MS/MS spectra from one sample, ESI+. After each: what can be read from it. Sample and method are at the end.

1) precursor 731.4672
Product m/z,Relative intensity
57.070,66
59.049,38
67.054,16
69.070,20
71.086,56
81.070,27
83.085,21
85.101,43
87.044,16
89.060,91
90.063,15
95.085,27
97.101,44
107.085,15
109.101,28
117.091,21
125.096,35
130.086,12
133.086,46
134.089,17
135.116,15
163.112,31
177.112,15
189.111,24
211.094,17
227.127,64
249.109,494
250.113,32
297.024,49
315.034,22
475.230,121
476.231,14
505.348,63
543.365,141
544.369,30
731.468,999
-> Ion formula probably C40H68NaO10+. Another ion of the same compound would help confirm this. Estimated probability 0.69. Eluted at 9.3 min.
Assigned peaks: 57.070 C4H9+ | 59.049 C3H7O+ | 69.070 C5H9+ | 71.086 C5H11+ | 81.070 C6H9+ | 83.085 C6H11+ | 85.101 C6H13+ | 95.085 C7H11+ | 97.101 C7H13+ | 109.101 C8H13+ | 117.091 C6H13O2+ | 125.096 C8H13O+ | 163.112 C11H15O+ | 189.111 C9H17O4+ | 227.127 C12H19O4+ | 249.109 C12H18NaO4+ | 297.024 C12H9O9+ | 315.034 C12H11O10+ | 475.230 C24H36NaO8+ | 505.348 C28H50NaO6+ | 543.365 C31H52NaO6+ (loss of C9H16O4) | 731.468 C40H68NaO10+ precursor

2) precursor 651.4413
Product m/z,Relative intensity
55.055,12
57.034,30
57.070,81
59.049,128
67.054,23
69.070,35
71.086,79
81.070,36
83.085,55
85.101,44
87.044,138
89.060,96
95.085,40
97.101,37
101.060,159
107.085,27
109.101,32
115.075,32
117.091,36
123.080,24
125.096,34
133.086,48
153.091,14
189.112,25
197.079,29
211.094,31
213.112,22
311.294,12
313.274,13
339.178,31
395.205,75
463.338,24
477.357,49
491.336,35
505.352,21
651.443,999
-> Ion formula probably C35H64NaO9+. Eluted at 9.0 min.
Assigned peaks: 55.055 C4H7+ | 57.034 C3H5O+ | 57.070 C4H9+ | 59.049 C3H7O+ | 67.054 C5H7+ | 69.070 C5H9+ | 71.086 C5H11+ | 81.070 C6H9+ | 83.085 C6H11+ | 85.101 C6H13+ | 87.044 C4H7O2+ | 95.085 C7H11+ | 97.101 C7H13+ | 101.060 C5H9O2+ | 107.085 C8H11+ | 109.101 C8H13+ | 115.075 C6H11O2+ | 117.091 C6H13O2+ | 123.080 C8H11O+ | 125.096 C8H13O+ | 153.091 C9H13O2+ | 189.112 C9H17O4+ | 197.079 C8H14NaO4+ | 211.094 C9H16NaO4+ | 213.112 C11H17O4+ | 311.294 C20H39O2+ | 339.178 C16H28NaO6+ | 463.338 C26H48NaO5+ (loss of C9H16O4) | 477.357 C29H49O5+ (loss of C6H15NaO4) | 651.443 C35H64NaO9+ precursor

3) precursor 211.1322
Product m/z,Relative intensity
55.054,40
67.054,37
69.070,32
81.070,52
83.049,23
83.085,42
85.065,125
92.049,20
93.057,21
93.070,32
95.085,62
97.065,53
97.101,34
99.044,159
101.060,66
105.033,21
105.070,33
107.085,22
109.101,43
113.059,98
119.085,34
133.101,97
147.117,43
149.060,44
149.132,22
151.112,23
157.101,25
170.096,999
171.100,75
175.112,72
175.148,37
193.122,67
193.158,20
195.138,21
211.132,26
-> C12H19O3+; most likely C12H18O3 as [M+H]+. No structure assigned. Some main peaks are unassigned, so the spectrum may be mixed. Eluted at 9.2 min.

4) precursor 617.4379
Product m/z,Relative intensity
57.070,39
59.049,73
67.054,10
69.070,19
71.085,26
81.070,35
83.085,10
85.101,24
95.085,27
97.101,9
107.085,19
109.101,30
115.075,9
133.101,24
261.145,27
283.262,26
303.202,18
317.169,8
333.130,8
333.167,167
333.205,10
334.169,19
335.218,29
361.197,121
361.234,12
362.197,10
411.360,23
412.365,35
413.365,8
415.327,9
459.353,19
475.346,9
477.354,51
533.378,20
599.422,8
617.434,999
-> C35H62NaO7+; most likely C35H62O7 as [M+Na]+. No structure assigned. Another ion of the same compound would help confirm this. Estimated probability 0.87. Eluted at 9.5 min.
Assigned peaks: 57.070 C4H9+ | 59.049 C3H7O+ | 67.054 C5H7+ | 69.070 C5H9+ | 71.085 C5H11+ | 81.070 C6H9+ | 83.085 C6H11+ | 85.101 C6H13+ | 95.085 C7H11+ | 97.101 C7H13+ | 107.085 C8H11+ | 109.101 C8H13+ | 115.075 C6H11O2+ | 133.101 C10H13+ | 261.145 C14H22NaO3+ | 283.262 C18H35O2+ | 333.130 C16H22NaO6+ | 333.167 C17H26NaO5+ | 333.205 C20H29O4+ | 361.197 C19H30NaO5+ | 361.234 C20H34NaO4+ | 411.360 C27H48NaO+ | 477.354 C27H50NaO5+ (loss of C8H12O2) | 617.434 C35H62NaO7+ precursor

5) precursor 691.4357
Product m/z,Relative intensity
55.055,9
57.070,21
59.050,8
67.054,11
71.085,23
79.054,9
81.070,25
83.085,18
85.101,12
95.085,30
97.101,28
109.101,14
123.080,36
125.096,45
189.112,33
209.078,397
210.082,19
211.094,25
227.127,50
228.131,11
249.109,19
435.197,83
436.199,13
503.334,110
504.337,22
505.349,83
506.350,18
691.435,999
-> C37H64NaO10+; most likely C37H64O10 as [M+Na]+. No structure assigned. Another ion of the same compound would help confirm this. Estimated probability 0.72. Eluted at 9.0 min.
Assigned peaks: 57.070 C4H9+ | 71.085 C5H11+ | 81.070 C6H9+ | 83.085 C6H11+ | 95.085 C7H11+ | 97.101 C7H13+ | 123.080 C8H11O+ | 125.096 C8H13O+ | 189.112 C9H17O4+ | 209.078 C9H14NaO4+ | 211.094 C9H16NaO4+ | 227.127 C12H19O4+ | 249.109 C12H18NaO4+ | 503.334 C28H48NaO6+ (loss of C9H16O4) | 505.349 C28H50NaO6+ (loss of C9H14O4) | 691.435 C37H64NaO10+ precursor

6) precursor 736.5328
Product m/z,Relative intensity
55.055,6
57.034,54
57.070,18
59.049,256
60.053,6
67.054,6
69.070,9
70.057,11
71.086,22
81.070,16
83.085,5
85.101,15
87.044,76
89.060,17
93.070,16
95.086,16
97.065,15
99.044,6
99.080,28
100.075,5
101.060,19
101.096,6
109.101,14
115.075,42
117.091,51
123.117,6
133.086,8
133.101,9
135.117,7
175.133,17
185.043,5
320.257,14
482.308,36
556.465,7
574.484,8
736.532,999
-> Tentatively the lipid HexCer 34:2;O3 (C40H75NO9, [M+Na]+). Another ion of the same compound would help confirm this. Estimated probability 0.54. Eluted at 9.4 min.
Assigned peaks: 57.034 C3H5O+ | 57.070 C4H9+ | 59.049 C3H7O+ | 71.086 C5H11+ | 81.070 C6H9+ | 85.101 C6H13+ | 87.044 C4H7O2+ | 93.070 C7H9+ | 95.086 C7H11+ | 97.065 C6H9O+ | 99.080 C6H11O+ | 101.060 C5H9O2+ | 109.101 C8H13+ | 115.075 C6H11O2+ | 117.091 C6H13O2+ | 175.133 C9H19O3+ | 320.257 C20H34NO2+ | 482.308 C24H45NNaO7+ | 736.532 C40H75NNaO9+ precursor

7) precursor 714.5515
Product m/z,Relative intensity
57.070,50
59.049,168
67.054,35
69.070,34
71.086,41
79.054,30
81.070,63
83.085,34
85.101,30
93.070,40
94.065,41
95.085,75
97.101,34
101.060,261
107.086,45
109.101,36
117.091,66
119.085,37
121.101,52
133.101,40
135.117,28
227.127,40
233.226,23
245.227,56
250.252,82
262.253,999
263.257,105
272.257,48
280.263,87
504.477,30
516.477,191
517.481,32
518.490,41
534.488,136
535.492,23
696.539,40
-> Tentatively the lipid HexCer 34:2;O3 (C40H75NO9, [M+H]+). Estimated probability 0.62. Eluted at 9.5 min.
Assigned peaks: 57.070 C4H9+ | 59.049 C3H7O+ | 71.086 C5H11+ | 81.070 C6H9+ | 93.070 C7H9+ | 94.065 C6H8N+ | 95.085 C7H11+ | 101.060 C5H9O2+ | 107.086 C8H11+ | 117.091 C6H13O2+ | 121.101 C9H13+ | 245.227 C18H29+ | 250.252 C17H32N+ | 262.253 C18H32N+ | 272.257 C16H34NO2+ | 280.263 C18H34NO+ | 516.477 C34H62NO2+ (loss of C6H14O7) | 534.488 C34H64NO3+ (loss of C6H12O6) | 696.539 C40H74NO8+ (loss of H2O)

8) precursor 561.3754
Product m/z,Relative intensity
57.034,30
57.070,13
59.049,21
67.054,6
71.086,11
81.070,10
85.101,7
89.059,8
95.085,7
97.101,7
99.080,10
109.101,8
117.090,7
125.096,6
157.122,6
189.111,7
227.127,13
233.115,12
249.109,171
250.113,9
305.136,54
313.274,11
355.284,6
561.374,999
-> Ion formula probably C31H54NaO7+. Estimated probability 0.69. Eluted at 8.9 min.
Assigned peaks: 57.034 C3H5O+ | 57.070 C4H9+ | 59.049 C3H7O+ | 71.086 C5H11+ | 81.070 C6H9+ | 95.085 C7H11+ | 99.080 C6H11O+ | 109.101 C8H13+ | 227.127 C12H19O4+ | 233.115 C12H18NaO3+ | 249.109 C12H18NaO4+ | 305.136 C15H22NaO5+ | 561.374 C31H54NaO7+ precursor

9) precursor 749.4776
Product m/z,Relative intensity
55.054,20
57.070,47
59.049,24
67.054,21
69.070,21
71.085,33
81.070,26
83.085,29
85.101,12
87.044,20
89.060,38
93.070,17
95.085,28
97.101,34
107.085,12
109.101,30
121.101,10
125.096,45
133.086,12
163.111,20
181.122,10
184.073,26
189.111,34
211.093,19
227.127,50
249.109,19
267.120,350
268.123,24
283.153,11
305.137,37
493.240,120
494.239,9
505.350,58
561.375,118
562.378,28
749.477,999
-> Ion formula probably C40H70NaO11+. Another ion of the same compound would help confirm this. Estimated probability 0.63. Eluted at 9.0 min.
Assigned peaks: 55.054 C4H7+ | 57.070 C4H9+ | 59.049 C3H7O+ | 67.054 C5H7+ | 69.070 C5H9+ | 71.085 C5H11+ | 81.070 C6H9+ | 83.085 C6H11+ | 87.044 C4H7O2+ | 93.070 C7H9+ | 95.085 C7H11+ | 97.101 C7H13+ | 109.101 C8H13+ | 125.096 C8H13O+ | 163.111 C11H15O+ | 189.111 C9H17O4+ | 211.093 C9H16NaO4+ | 227.127 C12H19O4+ | 249.109 C12H18NaO4+ | 267.120 C12H20NaO5+ | 305.137 C17H21O5+ | 493.240 C24H38NaO9+ | 505.350 C28H50NaO6+ | 561.375 C31H54NaO7+ (loss of C9H16O4) | 749.477 C40H70NaO11+ precursor

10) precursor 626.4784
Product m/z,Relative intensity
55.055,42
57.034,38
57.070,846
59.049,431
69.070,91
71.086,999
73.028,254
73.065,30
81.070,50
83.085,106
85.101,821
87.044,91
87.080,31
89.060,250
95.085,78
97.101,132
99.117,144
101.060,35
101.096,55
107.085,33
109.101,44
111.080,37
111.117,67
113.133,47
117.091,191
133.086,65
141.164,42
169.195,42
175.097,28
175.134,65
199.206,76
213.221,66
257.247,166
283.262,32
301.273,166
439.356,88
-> Small ions: 133.086 C6H13O3+, 117.091 C6H13O2+, 111.117 C8H15+, 101.096 C6H13O+, 99.117 C7H15+, 97.101 C7H13+, 95.085 C7H11+, 89.060 C4H9O2+, 87.044 C4H7O2+, 85.101 C6H13+, 83.085 C6H11+, 73.028 C3H5O2+, 71.086 C5H11+, 69.070 C5H9+, 59.049 C3H7O+, 57.070 C4H9+. Formula candidates: C39H64NO5+ (100% of fragment height). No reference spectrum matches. Eluted at 8.7 min.

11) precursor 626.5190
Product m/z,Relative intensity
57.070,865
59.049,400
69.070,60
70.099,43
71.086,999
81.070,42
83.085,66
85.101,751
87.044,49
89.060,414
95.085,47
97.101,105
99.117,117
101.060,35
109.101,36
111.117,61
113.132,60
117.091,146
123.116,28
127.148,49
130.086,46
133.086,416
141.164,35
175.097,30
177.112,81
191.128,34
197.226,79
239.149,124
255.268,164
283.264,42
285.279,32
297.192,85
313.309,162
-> [M+NH4]+ of C33H68O9; a weak lead is CCCCCCCCCCCCCCOCC(C)OCC(C)OCC(C)OCCOCCOCCOCCOCCO or something close to it. Class: Organooxygen compounds. Estimated probability 0.50. Eluted at 9.0 min.
Assigned peaks: 57.070 C4H9+ | 59.049 C3H7O+ | 69.070 C5H9+ | 71.086 C5H11+ | 81.070 C6H9+ | 83.085 C6H11+ | 85.101 C6H13+ | 87.044 C4H7O2+ | 95.085 C7H11+ | 97.101 C7H13+ | 99.117 C7H15+ | 111.117 C8H15+ | 113.132 C8H17+ | 117.091 C6H13O2+ | 127.148 C9H19+ | 197.226 C14H29+ | 239.149 C10H23O6+ | 255.268 C17H35O+ | 313.309 C20H41O2+

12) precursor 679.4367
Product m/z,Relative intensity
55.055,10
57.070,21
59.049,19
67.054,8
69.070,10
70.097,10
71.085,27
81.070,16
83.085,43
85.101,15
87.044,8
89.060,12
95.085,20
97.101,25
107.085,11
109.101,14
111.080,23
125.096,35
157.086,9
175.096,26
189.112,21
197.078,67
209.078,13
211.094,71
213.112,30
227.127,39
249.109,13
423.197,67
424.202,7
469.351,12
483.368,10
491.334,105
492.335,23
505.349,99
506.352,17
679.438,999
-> Ion formula probably C36H64NaO10+. Eluted at 8.9 min.
Assigned peaks: 55.055 C4H7+ | 57.070 C4H9+ | 59.049 C3H7O+ | 67.054 C5H7+ | 69.070 C5H9+ | 71.085 C5H11+ | 81.070 C6H9+ | 83.085 C6H11+ | 85.101 C6H13+ | 87.044 C4H7O2+ | 95.085 C7H11+ | 97.101 C7H13+ | 107.085 C8H11+ | 109.101 C8H13+ | 111.080 C7H11O+ | 125.096 C8H13O+ | 157.086 C8H13O3+ | 175.096 C8H15O4+ | 189.112 C9H17O4+ | 197.078 C8H14NaO4+ | 209.078 C9H14NaO4+ | 211.094 C9H16NaO4+ | 213.112 C11H17O4+ | 227.127 C12H19O4+ | 249.109 C12H18NaO4+ | 423.197 C20H32NaO8+ | 469.351 C27H49O6+ | 483.368 C28H51O6+ (loss of C8H13NaO4) | 491.334 C27H48NaO6+ (loss of C9H16O4) | 505.349 C28H50NaO6+ (loss of C8H14O4) | 679.438 C36H64NaO10+ precursor

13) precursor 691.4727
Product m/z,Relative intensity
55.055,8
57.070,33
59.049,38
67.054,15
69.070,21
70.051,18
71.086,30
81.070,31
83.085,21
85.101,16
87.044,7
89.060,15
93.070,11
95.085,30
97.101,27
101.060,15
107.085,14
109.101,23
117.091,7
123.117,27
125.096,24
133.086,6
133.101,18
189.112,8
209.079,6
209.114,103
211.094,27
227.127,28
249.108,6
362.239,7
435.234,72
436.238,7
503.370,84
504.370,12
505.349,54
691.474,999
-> Ion formula probably C38H68NaO9+. Eluted at 9.5 min.
Assigned peaks: 55.055 C4H7+ | 57.070 C4H9+ | 59.049 C3H7O+ | 67.054 C5H7+ | 69.070 C5H9+ | 71.086 C5H11+ | 81.070 C6H9+ | 83.085 C6H11+ | 85.101 C6H13+ | 87.044 C4H7O2+ | 93.070 C7H9+ | 95.085 C7H11+ | 97.101 C7H13+ | 101.060 C5H9O2+ | 107.085 C8H11+ | 109.101 C8H13+ | 117.091 C6H13O2+ | 123.117 C9H15+ | 125.096 C8H13O+ | 133.101 C10H13+ | 189.112 C9H17O4+ | 209.114 C10H18NaO3+ | 211.094 C9H16NaO4+ | 227.127 C12H19O4+ | 435.234 C22H36NaO7+ | 503.370 C29H52NaO5+ (loss of C9H16O4) | 505.349 C28H50NaO6+ (loss of C10H18O3) | 691.474 C38H68NaO9+ precursor

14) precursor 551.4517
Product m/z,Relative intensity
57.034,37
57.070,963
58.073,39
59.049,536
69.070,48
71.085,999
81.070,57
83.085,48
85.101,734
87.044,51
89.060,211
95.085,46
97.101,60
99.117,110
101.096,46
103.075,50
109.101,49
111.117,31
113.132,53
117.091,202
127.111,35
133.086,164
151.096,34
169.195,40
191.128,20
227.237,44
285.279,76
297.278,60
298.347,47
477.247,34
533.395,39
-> Ion formula probably C30H63O8+. Class: Organooxygen compounds. This scan alone may not settle the call. Estimated probability 0.73. Eluted at 8.6 min.
Structure candidates for C30H62O8 [M+H]+, most likely first: CCCCCCCCCCCCCOCC(C)OCC(C)OCC(C)OCCOCCOCCOCCO (0.15) | CCCCCCCCCCCCOCC(C)OCC(C)OCC(C)OCC(C)OCCOCCOCCO (0.09) | CCCCCCCCCCCCCCOCC(C)OCC(C)OCCOCCOCCOCCOCCO (0.06) | CCCCCCCCCCCCCCCOCC(C)OCCOCCOCCOCCOCCOCCO (0.03) | CCCCCCCCCCCCCCCCOCCOCCOCCOCCOCCOCCOCCO (0.03) | other (0.64)
Assigned peaks: 57.070 C4H9+ | 59.049 C3H7O+ | 69.070 C5H9+ | 71.085 C5H11+ | 81.070 C6H9+ | 83.085 C6H11+ | 85.101 C6H13+ | 87.044 C4H7O2+ | 95.085 C7H11+ | 97.101 C7H13+ | 99.117 C7H15+ | 101.096 C6H13O+ | 103.075 C5H11O2+ | 109.101 C8H13+ | 113.132 C8H17+ | 117.091 C6H13O2+ | 169.195 C12H25+ | 227.237 C15H31O+ | 285.279 C18H37O2+ | 297.278 C19H37O2+

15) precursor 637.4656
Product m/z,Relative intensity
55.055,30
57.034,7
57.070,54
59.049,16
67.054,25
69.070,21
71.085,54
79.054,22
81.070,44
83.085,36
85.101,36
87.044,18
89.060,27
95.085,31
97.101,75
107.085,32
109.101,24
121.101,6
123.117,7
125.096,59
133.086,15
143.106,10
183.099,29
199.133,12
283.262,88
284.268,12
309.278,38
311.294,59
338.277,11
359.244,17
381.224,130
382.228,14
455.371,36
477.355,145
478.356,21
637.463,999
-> Ion formula probably C35H66NaO8+. Estimated probability 0.58. Eluted at 9.2 min.
Assigned peaks: 55.055 C4H7+ | 57.034 C3H5O+ | 57.070 C4H9+ | 59.049 C3H7O+ | 67.054 C5H7+ | 69.070 C5H9+ | 71.085 C5H11+ | 79.054 C6H7+ | 81.070 C6H9+ | 83.085 C6H11+ | 85.101 C6H13+ | 87.044 C4H7O2+ | 95.085 C7H11+ | 97.101 C7H13+ | 107.085 C8H11+ | 109.101 C8H13+ | 121.101 C9H13+ | 123.117 C9H15+ | 125.096 C8H13O+ | 143.106 C8H15O2+ | 183.099 C8H16NaO3+ | 199.133 C11H19O3+ | 283.262 C18H35O2+ | 309.278 C20H37O2+ | 311.294 C20H39O2+ | 381.224 C19H34NaO6+ | 477.355 C27H50NaO5+ (loss of C8H16O3) | 637.463 C35H66NaO8+ precursor

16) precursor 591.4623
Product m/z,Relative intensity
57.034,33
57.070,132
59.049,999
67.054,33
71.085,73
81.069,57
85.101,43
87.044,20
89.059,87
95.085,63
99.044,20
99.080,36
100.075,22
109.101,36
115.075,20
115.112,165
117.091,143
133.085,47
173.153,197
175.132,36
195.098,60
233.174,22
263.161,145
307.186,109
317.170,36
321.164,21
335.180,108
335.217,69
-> Small ions: 173.153 C10H21O2+, 117.091 C6H13O2+, 115.112 C7H15O+, 95.085 C7H11+, 89.059 C4H9O2+, 81.069 C6H9+, 71.085 C5H11+, 59.049 C3H7O+, 57.070 C4H9+. No formula scored well. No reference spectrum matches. Eluted at 9.5 min.

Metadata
Source given for the study: built environment
Acquired on: Q Exactive
Setting: office building
Surface location: building_door_handle
Material: metal surface swab
Extract: 50% ethanol
Method: C18 positive ESI Q Exactive Plus
Study: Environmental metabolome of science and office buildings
